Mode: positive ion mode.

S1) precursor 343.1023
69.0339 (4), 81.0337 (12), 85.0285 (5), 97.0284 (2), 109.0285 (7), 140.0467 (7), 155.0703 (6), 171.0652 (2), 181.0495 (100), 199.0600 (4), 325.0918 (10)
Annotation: Tentatively COc1cc(C(=O)OCC2OC(O)C(O)C(O)C2O)cc(OC)c1O or a related isomer (C15H20O10, [M+H-H2O]+). Retention time: 3.1 min.
Annotated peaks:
325.0918 = C15H17O8+ (loss of H2O)
199.0600 = C9H11O5+
181.0495 = C9H9O4+
155.0703 = C8H11O3+
109.0285 = C6H5O2+
85.0285 = C4H5O2+
81.0337 = C5H5O+
Chance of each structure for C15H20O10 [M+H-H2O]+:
COc1cc(C(=O)OCC2OC(O)C(O)C(O)C2O)cc(OC)c1O, p=59%
Benzoic acid + 1O, 2MeO, O-Hex, COc1cc(C(=O)OC2OC(CO)C(O)C(O)C2O)cc(OC)c1O, p=5%
other, p=36%

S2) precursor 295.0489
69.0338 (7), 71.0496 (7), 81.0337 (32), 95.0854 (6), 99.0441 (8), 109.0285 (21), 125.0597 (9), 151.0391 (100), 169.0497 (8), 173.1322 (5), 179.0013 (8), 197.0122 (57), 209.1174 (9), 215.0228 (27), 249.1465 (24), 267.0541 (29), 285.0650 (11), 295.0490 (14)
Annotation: Likely metal adduct ion. This scan alone may not settle the call. Retention time: 3.1 min.

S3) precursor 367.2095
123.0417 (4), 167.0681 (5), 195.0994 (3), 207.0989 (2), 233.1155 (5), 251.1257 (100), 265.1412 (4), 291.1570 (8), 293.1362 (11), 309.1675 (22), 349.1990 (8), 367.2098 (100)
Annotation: Ion C18H32NaO6+, likely [M+Na]+ of C18H32O6; structure open. Retention time: 3.1 min.
Annotated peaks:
367.2098 = C18H32NaO6+ (precursor)
349.1990 = C18H30NaO5+ (loss of H2O)
309.1675 = C15H26NaO5+ (loss of C3H6O)
293.1362 = C14H22NaO5+ (loss of C4H10O)
291.1570 = C15H24NaO4+ (loss of C3H8O2)
265.1412 = C13H22NaO4+
251.1257 = C12H20NaO4+
233.1155 = C12H18NaO3+
167.0681 = C7H12NaO3+
123.0417 = C5H8NaO2+

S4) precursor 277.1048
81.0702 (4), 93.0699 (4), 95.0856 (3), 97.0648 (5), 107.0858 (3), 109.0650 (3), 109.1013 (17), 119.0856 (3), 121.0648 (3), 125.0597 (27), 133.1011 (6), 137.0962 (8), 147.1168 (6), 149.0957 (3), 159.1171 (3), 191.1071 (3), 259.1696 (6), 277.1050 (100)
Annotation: Ion C13H18NaO5+, likely [M+Na]+ of C13H18O5; structure open. Retention time: 3.2 min.
Annotated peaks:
277.1050 = C13H18NaO5+ (precursor)
191.1071 = C12H15O2+ (loss of CH3NaO3)
159.1171 = C12H15+
149.0957 = C10H13O+
147.1168 = C11H15+
137.0962 = C9H13O+
133.1011 = C10H13+
125.0597 = C7H9O2+
121.0648 = C8H9O+
119.0856 = C9H11+
109.1013 = C8H13+
109.0650 = C7H9O+
107.0858 = C8H11+
97.0648 = C6H9O+
95.0856 = C7H11+
93.0699 = C7H9+
81.0702 = C6H9+

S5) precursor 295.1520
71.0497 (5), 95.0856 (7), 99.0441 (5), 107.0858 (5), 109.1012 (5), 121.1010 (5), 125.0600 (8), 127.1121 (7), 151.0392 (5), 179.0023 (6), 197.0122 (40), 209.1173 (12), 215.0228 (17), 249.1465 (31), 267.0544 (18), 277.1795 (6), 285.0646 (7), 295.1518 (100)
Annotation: Tentative composition C14H24NaO5+. The call may need more than this one scan. Retention time: 3.2 min.
Annotated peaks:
295.1518 = C14H24NaO5+ (precursor)
249.1465 = C13H22NaO3+ (loss of CH2O2)
209.1173 = C12H17O3+ (loss of C2H7NaO2)
151.0392 = C8H7O3+
127.1121 = C8H15O+
125.0600 = C7H9O2+
121.1010 = C9H13+
109.1012 = C8H13+
107.0858 = C8H11+
99.0441 = C5H7O2+
95.0856 = C7H11+
71.0497 = C4H7O+

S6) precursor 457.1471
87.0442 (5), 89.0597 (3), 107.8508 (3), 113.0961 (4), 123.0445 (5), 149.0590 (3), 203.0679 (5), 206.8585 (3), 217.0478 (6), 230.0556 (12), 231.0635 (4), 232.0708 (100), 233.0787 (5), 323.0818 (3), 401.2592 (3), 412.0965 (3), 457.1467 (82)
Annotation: Ion C22H26NaO9+, likely [M+Na]+ of C22H26O9; structure open. Retention time: 3.2 min.
Annotated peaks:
457.1467 = C22H26NaO9+ (precursor)
233.0787 = C11H14NaO4+
232.0708 = C11H13NaO4+•
231.0635 = C11H12NaO4+
230.0556 = C11H11NaO4+•
217.0478 = C10H10NaO4+
203.0679 = C10H12NaO3+
123.0445 = C7H7O2+
113.0961 = C7H13O+
87.0442 = C4H7O2+
Chance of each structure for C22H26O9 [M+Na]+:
COc1cc(C(=O)C(CO)Oc2c(OC)cc(C=CCO)cc2OC)cc(OC)c1O (in silico), p=12%
COc1cc(C(O)C(CO)Oc2c(OC)cc(C=CCO)cc2OC)cc2c1OCO2 (in silico), p=5%
other, p=83%

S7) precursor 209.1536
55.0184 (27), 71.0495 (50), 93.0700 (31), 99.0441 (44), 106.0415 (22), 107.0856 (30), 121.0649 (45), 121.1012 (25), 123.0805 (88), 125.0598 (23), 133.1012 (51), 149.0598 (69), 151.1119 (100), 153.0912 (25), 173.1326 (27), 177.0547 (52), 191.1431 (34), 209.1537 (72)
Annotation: Ion C13H21O2+, likely [M+H]+ of C13H20O2; structure open. Retention time: 3.2 min.
Annotated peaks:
209.1537 = C13H21O2+ (precursor)
191.1431 = C13H19O+ (loss of H2O)
173.1326 = C13H17+ (loss of 2 H2O)
153.0912 = C9H13O2+ (loss of C4H8)
151.1119 = C10H15O+ (loss of C3H6O)
133.1012 = C10H13+ (loss of C3H8O2)
125.0598 = C7H9O2+ (loss of C6H12)
123.0805 = C8H11O+ (loss of C5H10O)
121.1012 = C9H13+ (loss of C4H8O2)
121.0649 = C8H9O+ (loss of C5H12O)
107.0856 = C8H11+
106.0415 = C7H6O+•
99.0441 = C5H7O2+
93.0700 = C7H9+
71.0495 = C4H7O+
55.0184 = C3H3O+
Chance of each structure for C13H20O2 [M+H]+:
CC(=O)C=CC12OC1(C)CCCC2(C)C, p=15%
3,5,5-trimethyl-4-(3-oxobutyl)cyclohex-2-en-1-one, CC(=O)CCC1C(C)=CC(=O)CC1(C)C, p=9%
other, p=76%

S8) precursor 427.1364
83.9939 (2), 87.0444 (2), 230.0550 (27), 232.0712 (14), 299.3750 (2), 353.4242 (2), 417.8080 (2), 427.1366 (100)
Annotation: Tentative composition C21H24NaO8+. Retention time: 3.2 min.
Annotated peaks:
427.1366 = C21H24NaO8+ (precursor)
232.0712 = C11H13NaO4+•
230.0550 = C11H11NaO4+•
87.0444 = C4H7O2+
Chance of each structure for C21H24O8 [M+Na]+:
armaosigenin, COc1cc(C(O)C(CO)Oc2c(OC)cc(C=CC=O)cc2OC)ccc1O, p=17%
COC(=O)C=Cc1ccc(OC(CO)C(O)c2ccc(O)c(OC)c2)c(OC)c1, p=4%
other, p=79%

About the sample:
Organism: Homo sapiens
Instrument: Q Exactive
Study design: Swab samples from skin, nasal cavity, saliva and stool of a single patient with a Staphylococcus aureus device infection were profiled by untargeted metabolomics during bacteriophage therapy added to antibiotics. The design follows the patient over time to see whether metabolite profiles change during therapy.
Treatment: bacteriophage therapy with antibiotics
Material: feces swab
Clinical group: Staphylococcus aureus device infection
Method: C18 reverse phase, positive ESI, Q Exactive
Time: day 11
Extract: ethanol-water (9:1)
Dataset: Bacteriophage
Keywords: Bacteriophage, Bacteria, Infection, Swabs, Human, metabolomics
